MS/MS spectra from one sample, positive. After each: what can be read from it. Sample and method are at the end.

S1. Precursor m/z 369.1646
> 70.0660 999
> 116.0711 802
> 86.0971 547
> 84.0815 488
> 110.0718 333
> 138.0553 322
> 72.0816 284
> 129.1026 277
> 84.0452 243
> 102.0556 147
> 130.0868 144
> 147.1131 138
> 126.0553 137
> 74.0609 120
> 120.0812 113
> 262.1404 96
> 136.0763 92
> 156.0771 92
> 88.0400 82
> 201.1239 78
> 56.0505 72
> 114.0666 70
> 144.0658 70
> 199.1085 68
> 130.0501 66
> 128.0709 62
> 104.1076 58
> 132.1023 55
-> Low-mass fragments fit 156.0771 C6H10N3O2+, 147.1131 C6H15N2O2+, 144.0658 C6H10NO3+, 136.0763 C8H10NO+, 130.0868 C6H12NO2+, 130.0501 C5H8NO3+, 120.0812 C8H10N+, 116.0711 C5H10NO2+, 114.0666 C4H8N3O+, 104.1076 C5H14NO+, 102.0556 C4H8NO2+, 88.0400 C3H6NO2+, 86.0971 C5H12N+, 84.0815 C5H10N+, 84.0452 C4H6NO+, 74.0609 C3H8NO+, 72.0816 C4H10N+, 70.0660 C4H8N+, 56.0505 C3H6N+. Possible markers: 84.0815 (lysine or pipecolate immonium), 84.0452 (glutamate or glutamine fragment), 70.0660 (proline immonium). Ranked ion formulas (unconfirmed): C11H26N6O6P+ (score 0.11, explains 100%). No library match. tR 457 s.

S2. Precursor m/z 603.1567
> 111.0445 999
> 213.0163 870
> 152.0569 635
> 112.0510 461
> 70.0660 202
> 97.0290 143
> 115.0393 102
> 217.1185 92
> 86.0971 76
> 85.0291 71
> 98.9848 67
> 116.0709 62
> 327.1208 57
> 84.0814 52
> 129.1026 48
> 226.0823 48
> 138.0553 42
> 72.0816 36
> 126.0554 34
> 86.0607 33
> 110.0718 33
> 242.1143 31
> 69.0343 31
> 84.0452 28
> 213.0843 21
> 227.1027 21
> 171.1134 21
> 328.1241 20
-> Low-mass fragments fit 116.0709 C5H10NO2+, 115.0393 C5H7O3+, 112.0510 C4H6N3O+, 111.0445 C6H7O2+, 97.0290 C5H5O2+, 86.0971 C5H12N+, 85.0291 C4H5O2+, 84.0814 C5H10N+, 70.0660 C4H8N+. Possible markers: 70.0660 (proline immonium). Formula: undetermined. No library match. tR 457 s.

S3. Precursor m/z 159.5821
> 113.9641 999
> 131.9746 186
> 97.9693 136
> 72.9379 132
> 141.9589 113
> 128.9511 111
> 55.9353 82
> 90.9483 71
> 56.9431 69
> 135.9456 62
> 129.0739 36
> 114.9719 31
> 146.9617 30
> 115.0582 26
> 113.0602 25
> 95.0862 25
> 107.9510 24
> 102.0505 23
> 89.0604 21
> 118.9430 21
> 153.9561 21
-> Reads as inorganic or metal-containing ion. tR 458 s.

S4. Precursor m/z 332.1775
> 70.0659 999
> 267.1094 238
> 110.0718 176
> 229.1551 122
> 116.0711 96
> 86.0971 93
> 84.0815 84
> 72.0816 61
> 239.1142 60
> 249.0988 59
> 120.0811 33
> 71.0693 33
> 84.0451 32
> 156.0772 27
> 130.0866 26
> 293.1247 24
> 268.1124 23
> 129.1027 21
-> Low-mass fragments fit 116.0711 C5H10NO2+, 86.0971 C5H12N+, 84.0815 C5H10N+, 72.0816 C4H10N+, 70.0659 C4H8N+. Possible markers: 70.0659 (proline immonium). Formula: undetermined. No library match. tR 461 s.

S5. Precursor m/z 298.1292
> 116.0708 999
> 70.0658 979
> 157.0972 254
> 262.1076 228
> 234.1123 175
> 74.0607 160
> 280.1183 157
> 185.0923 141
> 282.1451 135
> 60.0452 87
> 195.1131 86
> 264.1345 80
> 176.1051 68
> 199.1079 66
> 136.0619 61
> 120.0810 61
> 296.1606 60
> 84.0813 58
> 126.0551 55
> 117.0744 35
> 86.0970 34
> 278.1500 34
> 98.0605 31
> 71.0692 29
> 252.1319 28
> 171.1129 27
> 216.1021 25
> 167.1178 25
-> C14H20NO6+; most likely C14H19NO6 as [M+H]+. No structure assigned. tR 463 s.
Assigned peaks: 280.1183 C14H18NO5+; 262.1076 C14H16NO4+; 234.1123 C13H16NO3+; 136.0619 C4H10NO4+; 126.0551 C6H8NO2+; 120.0810 C8H10N+; 116.0708 C5H10NO2+; 84.0813 C5H10N+; 74.0607 C3H8NO+; 70.0658 C4H8N+; 60.0452 C2H6NO+

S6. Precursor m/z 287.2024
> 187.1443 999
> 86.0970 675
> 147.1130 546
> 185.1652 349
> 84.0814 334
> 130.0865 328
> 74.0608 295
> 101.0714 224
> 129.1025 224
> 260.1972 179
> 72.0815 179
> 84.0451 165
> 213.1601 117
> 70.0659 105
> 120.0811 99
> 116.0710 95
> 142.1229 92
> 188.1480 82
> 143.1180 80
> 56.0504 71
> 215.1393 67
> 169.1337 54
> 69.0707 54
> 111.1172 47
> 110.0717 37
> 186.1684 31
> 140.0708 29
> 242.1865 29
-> Low-mass fragments fit 86.0970 C5H12N+, 84.0814 C5H10N+, 84.0451 C4H6NO+, 74.0608 C3H8NO+, 72.0815 C4H10N+, 70.0659 C4H8N+, 69.0707 C5H9+, 56.0504 C3H6N+. Possible markers: 86.0970 (leucine or isoleucine immonium), 84.0814 (lysine or pipecolate immonium), 84.0451 (glutamate or glutamine fragment). Formula: undetermined. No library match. tR 464 s.

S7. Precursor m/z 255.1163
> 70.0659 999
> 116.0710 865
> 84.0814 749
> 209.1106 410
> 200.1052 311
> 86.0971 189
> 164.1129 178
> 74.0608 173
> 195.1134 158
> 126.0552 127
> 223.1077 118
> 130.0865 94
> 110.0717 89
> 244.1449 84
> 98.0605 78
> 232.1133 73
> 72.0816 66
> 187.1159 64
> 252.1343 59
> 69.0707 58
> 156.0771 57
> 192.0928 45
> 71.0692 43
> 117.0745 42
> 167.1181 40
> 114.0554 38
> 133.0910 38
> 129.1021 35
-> C12H19N2O2S+; most likely C12H18N2O2S as [M+H]+. No structure assigned. tR 466 s.
Assigned peaks: 209.1106 C11H17N2S+; 195.1134 C10H15N2O2+; 187.1159 C10H19OS+; 167.1181 C9H15N2O+; 130.0865 C6H12NO2+; 126.0552 C6H8NO2+; 116.0710 C5H10NO2+; 98.0605 C5H8NO+; 86.0971 C5H12N+; 84.0814 C5H10N+; 74.0608 C3H8NO+; 72.0816 C4H10N+; 70.0659 C4H8N+; 69.0707 C5H9+

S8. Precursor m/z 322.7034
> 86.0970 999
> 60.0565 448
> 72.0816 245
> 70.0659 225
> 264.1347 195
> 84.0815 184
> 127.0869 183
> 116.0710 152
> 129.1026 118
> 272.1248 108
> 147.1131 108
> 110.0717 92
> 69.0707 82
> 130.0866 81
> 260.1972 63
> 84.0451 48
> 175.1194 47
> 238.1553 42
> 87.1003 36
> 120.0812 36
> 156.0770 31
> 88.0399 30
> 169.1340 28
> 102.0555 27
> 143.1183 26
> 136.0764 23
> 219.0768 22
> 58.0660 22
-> Low-mass fragments fit 116.0710 C5H10NO2+, 86.0970 C5H12N+, 84.0815 C5H10N+, 72.0816 C4H10N+, 70.0659 C4H8N+, 69.0707 C5H9+. Possible markers: 86.0970 (leucine or isoleucine immonium), 84.0815 (lysine or pipecolate immonium), 70.0659 (proline immonium). Formula: undetermined. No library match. tR 473 s.

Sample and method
Organism or sample type: Mus musculus
Mass spectrometer: Q-Exactive
Study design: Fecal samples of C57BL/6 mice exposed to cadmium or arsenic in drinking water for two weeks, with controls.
Medium: drinking water
Strain: C57BL/6
Method: nanoLC Q-Exactive positive DDA
Time: 2 weeks exposure
Material: feces
Title: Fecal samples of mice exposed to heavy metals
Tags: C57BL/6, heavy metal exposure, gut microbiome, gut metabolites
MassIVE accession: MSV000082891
